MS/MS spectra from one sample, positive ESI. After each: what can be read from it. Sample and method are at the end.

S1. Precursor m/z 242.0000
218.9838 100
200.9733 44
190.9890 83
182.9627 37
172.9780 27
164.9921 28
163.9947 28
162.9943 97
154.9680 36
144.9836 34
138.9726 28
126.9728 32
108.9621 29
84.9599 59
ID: Likely inorganic or metal-containing ion. RT = 0.5 min

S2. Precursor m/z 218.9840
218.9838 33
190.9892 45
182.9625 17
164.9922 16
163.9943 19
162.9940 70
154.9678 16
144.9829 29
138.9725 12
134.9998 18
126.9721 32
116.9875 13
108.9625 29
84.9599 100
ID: Likely inorganic or metal-containing ion. RT = 0.5 min

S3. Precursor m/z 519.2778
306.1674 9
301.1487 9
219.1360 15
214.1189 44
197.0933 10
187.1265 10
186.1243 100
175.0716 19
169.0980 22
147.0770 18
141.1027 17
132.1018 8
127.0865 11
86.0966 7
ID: Low-mass fragments fit 141.1027 C7H13N2O+, 86.0966 C5H12N+. RT = 3.3 min

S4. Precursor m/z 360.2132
231.1703 8 C11H23N2O3+ (loss of C5H7NO3)
229.1185 6 C10H17N2O4+ (loss of C6H13NO2)
202.1269 11
201.1237 99 C9H17N2O3+ (loss of C7H13NO3)
184.1153 9
183.1131 100 C9H15N2O2+ (loss of C7H15NO4)
156.1022 26 C8H14NO2+
155.1166 8
138.0919 21 C8H12NO+
132.1024 14 C6H14NO2+
129.1017 5 C6H13N2O+
102.0549 28 C4H8NO2+
86.0963 23 C5H12N+
84.0446 18 C4H6NO+
ID: [M+H]+ of C16H29N3O6; a weak lead is Glu-Val-Leu, CC(C)CC(NC(=O)C(NC(=O)C(N)CCC(=O)O)C(C)C)C(=O)O or something close to it. RT = 3.4 min.
Chance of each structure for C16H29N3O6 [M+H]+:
  32% Glu-Val-Leu, CC(C)CC(NC(=O)C(NC(=O)C(N)CCC(=O)O)C(C)C)C(=O)O
  11% Glu-Val-Ile, CCC(C)C(NC(=O)C(NC(=O)C(N)CCC(=O)O)C(C)C)C(=O)O
  57% not listed

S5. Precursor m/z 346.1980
247.1280 12 C10H19N2O5+ (loss of C5H9NO)
201.1223 20
187.1079 100 C8H15N2O3+ (loss of C7H13NO3)
170.0809 12 C8H12NO3+ (loss of C7H16N2O3)
169.0970 17 C8H13N2O2+ (loss of C7H15NO4)
166.0875 13
142.0873 40 C7H12NO2+
136.0756 12 C8H10NO+
132.1023 32 C6H14NO2+
129.1027 16 C6H13N2O+
127.0865 14 C6H11N2O+
120.0809 13 C8H10N+
110.0706 18 C5H8N3+
86.0967 32 C5H12N+
ID: [M+H]+ of C15H27N3O6; a weak lead is Leu-Asp-Val, CC(C)CC(N)C(=O)NC(CC(=O)O)C(=O)NC(C(=O)O)C(C)C or something close to it. RT = 3.5 min

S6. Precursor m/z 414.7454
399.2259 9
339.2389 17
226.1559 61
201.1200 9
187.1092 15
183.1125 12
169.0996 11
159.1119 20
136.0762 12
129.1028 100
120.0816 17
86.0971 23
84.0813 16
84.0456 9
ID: Low-mass fragments fit 136.0762 C8H10NO+, 129.1028 C6H13N2O+, 120.0816 C8H10N+, 86.0971 C5H12N+, 84.0813 C5H10N+. RT = 3.6 min

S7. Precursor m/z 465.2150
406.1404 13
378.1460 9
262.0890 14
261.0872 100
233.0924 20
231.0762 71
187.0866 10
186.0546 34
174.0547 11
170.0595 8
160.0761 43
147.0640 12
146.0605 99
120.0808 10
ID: Neutral losses: C3H9N to 406.1404. Low-mass fragments fit 120.0808 C8H10N+. RT = 3.8 min

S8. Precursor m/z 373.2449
244.1366 11
243.1341 69 C11H19N2O4+ (loss of C6H14N2O)
242.1501 79 C11H20N3O3+ (loss of C6H13NO2)
225.1234 20 C11H17N2O3+ (loss of C6H16N2O2)
215.1409 27
208.0993 17
197.1286 87 C10H17N2O2+ (loss of C7H16N2O3)
196.1454 11 C10H18N3O+ (loss of C7H15NO4)
132.1020 36 C6H14NO2+
131.1177 47 C6H15N2O+
102.0542 11 C4H8NO2+
101.0710 17 C4H9N2O+
86.0963 100 C5H12N+
84.0459 12
ID: [M+H]+ of C17H32N4O5; a weak lead is Gln-Leu-Ile, CCC(C)C(NC(=O)C(CC(C)C)NC(=O)C(N)CCC(N)=O)C(=O)O or something close to it. RT = 3.8 min

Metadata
Sample origin: Kyphosus
Acquired on: maXis
Sample metadata: gut section: stomach; material: gut digesta; extract: 50% MeOH/H2O; method: polar C18, ESI positive, DDA, maXis HD
Data set: Fishgut Samples from Kona June 2019
Keywords: fish, gut, GI tract, pyloric caecum, stomach
